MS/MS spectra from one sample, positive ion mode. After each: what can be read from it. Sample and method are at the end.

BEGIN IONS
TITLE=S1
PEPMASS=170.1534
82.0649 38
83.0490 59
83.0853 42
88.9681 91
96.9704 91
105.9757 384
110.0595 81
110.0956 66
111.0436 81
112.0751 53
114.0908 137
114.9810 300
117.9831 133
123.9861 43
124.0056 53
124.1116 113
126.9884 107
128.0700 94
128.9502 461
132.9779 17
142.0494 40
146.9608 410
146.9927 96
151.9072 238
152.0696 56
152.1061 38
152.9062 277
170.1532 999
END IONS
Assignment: Best ion formula, uncertain: C10H20NO+. Much of the strong signal is not assigned to this ion. Retention time: 0.7 min.

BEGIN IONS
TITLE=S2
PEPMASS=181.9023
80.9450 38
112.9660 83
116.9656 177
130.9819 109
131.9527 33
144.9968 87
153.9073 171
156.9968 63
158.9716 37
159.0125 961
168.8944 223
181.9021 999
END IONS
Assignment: Likely inorganic or metal-containing ion. This scan alone may not settle the call. Estimated probability 0.78. Retention time: 0.7 min.

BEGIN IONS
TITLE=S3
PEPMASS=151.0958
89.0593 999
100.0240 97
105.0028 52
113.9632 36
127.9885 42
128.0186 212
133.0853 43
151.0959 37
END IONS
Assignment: Likely Triethylene glycol, OCCOCCOCCO (C6H14O4, [M+H]+). Class: Organooxygen compounds. Estimated probability 0.79. Retention time: 1.0 min.
Structure candidates for C6H14O4 [M+H]+, most likely first: 0.79 Triethylene glycol, OCCOCCOCCO; 0.21 not listed
Peaks: 89.0593 C4H9O2+ (piece *CCOCCO); 133.0853 C6H13O3+; 151.0959 C6H15O4+ (precursor)

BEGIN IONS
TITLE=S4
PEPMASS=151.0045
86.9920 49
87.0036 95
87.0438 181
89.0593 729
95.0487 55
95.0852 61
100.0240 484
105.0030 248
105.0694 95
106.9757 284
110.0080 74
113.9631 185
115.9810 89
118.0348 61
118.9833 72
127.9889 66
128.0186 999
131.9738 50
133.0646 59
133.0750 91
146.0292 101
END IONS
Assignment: By mass alone: 87.0438 C4H7O2+. Retention time: 1.1 min.

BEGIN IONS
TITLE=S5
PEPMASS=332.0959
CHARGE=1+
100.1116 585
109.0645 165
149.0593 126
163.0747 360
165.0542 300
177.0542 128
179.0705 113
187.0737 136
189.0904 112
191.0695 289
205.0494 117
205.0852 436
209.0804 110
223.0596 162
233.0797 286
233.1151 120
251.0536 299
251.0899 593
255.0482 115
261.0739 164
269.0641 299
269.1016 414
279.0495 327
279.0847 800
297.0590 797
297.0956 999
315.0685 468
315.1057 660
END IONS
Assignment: Composition C13H18NO9+; not identified further. Estimated probability 0.91. Retention time: 1.1 min.
Peaks: 109.0645 C7H9O+; 149.0593 C9H9O2+; 163.0747 C10H11O2+; 165.0542 C9H9O3+; 177.0542 C10H9O3+; 187.0737 C12H11O2+; 189.0904 C12H13O2+; 191.0695 C11H11O3+; 205.0494 C11H9O4+; 205.0852 C12H13O3+; 209.0804 C11H13O4+; 223.0596 C11H11O5+; 251.0536 C12H11O6+; 255.0482 C11H11O7+; 269.0641 C12H13O7+; 279.0495 C13H11O7+; 297.0590 C13H13O8+; 315.0685 C13H15O9+

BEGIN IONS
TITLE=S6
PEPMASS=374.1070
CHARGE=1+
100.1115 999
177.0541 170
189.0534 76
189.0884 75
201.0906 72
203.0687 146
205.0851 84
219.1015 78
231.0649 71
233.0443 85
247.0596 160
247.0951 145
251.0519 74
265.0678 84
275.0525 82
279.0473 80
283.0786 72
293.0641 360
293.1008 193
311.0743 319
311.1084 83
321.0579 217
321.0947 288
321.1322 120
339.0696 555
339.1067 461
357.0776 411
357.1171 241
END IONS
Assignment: Likely metal adduct ion. Estimated probability 0.52. Retention time: 1.2 min.

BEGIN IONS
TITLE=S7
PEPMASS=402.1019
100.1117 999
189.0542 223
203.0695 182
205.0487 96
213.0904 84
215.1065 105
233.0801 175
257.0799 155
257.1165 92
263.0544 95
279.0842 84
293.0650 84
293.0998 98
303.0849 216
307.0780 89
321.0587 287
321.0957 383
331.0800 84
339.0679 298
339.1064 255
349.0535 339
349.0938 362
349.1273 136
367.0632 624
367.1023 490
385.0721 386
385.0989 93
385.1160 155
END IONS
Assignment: Likely metal adduct ion. Estimated probability 0.53. Retention time: 1.2 min.

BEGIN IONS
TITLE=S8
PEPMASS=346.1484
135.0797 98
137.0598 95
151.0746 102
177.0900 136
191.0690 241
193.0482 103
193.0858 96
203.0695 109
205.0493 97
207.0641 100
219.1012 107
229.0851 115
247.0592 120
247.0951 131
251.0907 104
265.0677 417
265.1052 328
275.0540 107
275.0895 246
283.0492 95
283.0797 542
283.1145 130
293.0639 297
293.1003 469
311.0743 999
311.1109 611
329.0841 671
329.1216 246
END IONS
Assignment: Ion C15H24NO8+, likely [M+NH4]+ of C15H20O8; structure open. Estimated probability 0.94. Retention time: 1.3 min.
Peaks: 135.0797 C9H11O+; 137.0598 C8H9O2+; 151.0746 C9H11O2+; 177.0900 C11H13O2+; 193.0858 C11H13O3+; 203.0695 C12H11O3+; 219.1012 C13H15O3+; 229.0851 C14H13O3+; 247.0592 C13H11O5+; 247.0951 C14H15O4+; 251.0907 C13H15O5+; 265.1052 C14H17O5+; 275.0895 C15H15O5+; 283.0797 C13H15O7+; 293.1003 C15H17O6+; 311.1109 C15H19O7+; 329.1216 C15H21O8+

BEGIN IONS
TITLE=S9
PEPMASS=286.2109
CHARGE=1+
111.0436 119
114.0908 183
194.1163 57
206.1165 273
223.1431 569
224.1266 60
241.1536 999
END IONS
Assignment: Precursor loses C2H7N to 241.1536. Formula candidates: C14H28N3O3+ (score 0.76, explains 72%). Top candidate: [M+H]+ of C14H27N3O3. Assuming C14H28N3O3+: fragment formulas: 241.1536 C12H21N2O3+, 223.1431 C12H19N2O2+, 194.1163 C11H16NO2+, 114.0908 C6H12NO+, 111.0436 C6H7O2+. Retention time: 1.8 min.

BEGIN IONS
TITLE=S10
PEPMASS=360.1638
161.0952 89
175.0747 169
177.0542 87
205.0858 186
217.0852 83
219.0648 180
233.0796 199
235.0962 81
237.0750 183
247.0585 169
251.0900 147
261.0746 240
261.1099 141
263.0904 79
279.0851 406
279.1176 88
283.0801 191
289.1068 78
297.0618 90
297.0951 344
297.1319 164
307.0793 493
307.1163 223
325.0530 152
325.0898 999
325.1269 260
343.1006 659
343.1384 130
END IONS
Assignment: Ion C16H26NO8+, likely [M+NH4]+ of C16H22O8; structure open. Retention time: 2.0 min.

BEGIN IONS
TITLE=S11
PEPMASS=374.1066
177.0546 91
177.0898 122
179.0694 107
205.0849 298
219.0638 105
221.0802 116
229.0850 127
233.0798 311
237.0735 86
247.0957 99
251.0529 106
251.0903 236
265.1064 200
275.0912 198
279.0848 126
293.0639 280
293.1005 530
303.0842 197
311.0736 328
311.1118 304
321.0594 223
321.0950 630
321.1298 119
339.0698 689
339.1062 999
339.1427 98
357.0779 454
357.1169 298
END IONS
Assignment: Ion C15H20NO10+, likely [M+NH4]+ of C15H16O10; structure open. Retention time: 2.1 min.

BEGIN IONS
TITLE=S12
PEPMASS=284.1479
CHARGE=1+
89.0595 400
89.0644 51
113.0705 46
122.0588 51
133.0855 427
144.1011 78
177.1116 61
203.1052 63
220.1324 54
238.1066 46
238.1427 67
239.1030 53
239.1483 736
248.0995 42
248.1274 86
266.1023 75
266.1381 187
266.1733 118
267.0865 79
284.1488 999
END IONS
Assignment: Best ion formula, uncertain: C14H22NO5+. This ion alone may not settle the call. Estimated probability 0.78. Retention time: 2.2 min.
Peaks: 89.0595 C4H9O2+; 122.0588 C7H8NO+; 133.0855 C6H13O3+; 144.1011 C7H14NO2+; 177.1116 C8H17O4+; 203.1052 C13H15O2+; 220.1324 C13H18NO2+; 238.1066 C12H16NO4+; 238.1427 C13H20NO3+; 248.1274 C14H18NO3+; 266.1381 C14H20NO4+; 284.1488 C14H22NO5+ (precursor)

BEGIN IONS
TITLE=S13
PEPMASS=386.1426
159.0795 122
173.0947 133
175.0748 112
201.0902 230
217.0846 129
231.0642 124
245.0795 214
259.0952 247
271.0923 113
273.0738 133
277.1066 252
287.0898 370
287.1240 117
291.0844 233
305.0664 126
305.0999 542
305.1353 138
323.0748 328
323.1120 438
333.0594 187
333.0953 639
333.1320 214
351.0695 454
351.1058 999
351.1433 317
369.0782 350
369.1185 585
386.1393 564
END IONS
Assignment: Precursor loses H2O + NH3 to 351.1058. Retention time: 2.5 min.

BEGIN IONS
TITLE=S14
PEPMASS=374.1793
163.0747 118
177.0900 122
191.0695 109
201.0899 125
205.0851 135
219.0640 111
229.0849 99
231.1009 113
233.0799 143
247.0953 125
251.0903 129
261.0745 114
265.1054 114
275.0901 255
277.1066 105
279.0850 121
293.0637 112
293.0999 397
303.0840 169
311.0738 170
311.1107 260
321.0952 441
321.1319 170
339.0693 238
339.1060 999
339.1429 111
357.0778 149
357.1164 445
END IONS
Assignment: Ion C17H28NO8+, likely [M+NH4]+ of C17H24O8; structure open. Much of the strong signal is not assigned to this ion. Retention time: 2.6 min.

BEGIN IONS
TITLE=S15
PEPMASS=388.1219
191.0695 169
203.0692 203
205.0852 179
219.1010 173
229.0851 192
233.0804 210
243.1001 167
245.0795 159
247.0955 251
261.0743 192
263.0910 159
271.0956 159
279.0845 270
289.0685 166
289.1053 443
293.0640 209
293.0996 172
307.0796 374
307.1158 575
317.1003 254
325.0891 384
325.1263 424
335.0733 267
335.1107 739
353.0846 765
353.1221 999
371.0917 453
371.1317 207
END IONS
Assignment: Ion C16H22NO10+, likely [M+NH4]+ of C16H18O10; structure open. Estimated probability 0.92. Retention time: 2.7 min.
Peaks: 191.0695 C11H11O3+; 203.0692 C12H11O3+; 205.0852 C12H13O3+; 219.1010 C13H15O3+; 229.0851 C14H13O3+; 233.0804 C13H13O4+; 243.1001 C15H15O3+; 245.0795 C14H13O4+; 247.0955 C14H15O4+; 261.0743 C14H13O5+; 263.0910 C14H15O5+; 279.0845 C14H15O6+; 289.0685 C15H13O6+; 293.0640 C14H13O7+; 293.0996 C15H17O6+; 307.0796 C15H15O7+; 325.0891 C15H17O8+; 335.0733 C16H15O8+; 353.0846 C16H17O9+

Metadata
Source given for the study: environmental samples
Acquired on: Q Exactive
Study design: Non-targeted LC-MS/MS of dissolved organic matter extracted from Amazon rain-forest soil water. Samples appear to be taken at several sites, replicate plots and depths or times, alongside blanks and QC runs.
Sample metadata: method: C18 reverse phase, positive mode, Q Exactive; extract: solid phase extraction (PPL), methanol; setting: Amazon rain-forest soil; material: soil dissolved organic matter
Data set: Soil DOM
Accession: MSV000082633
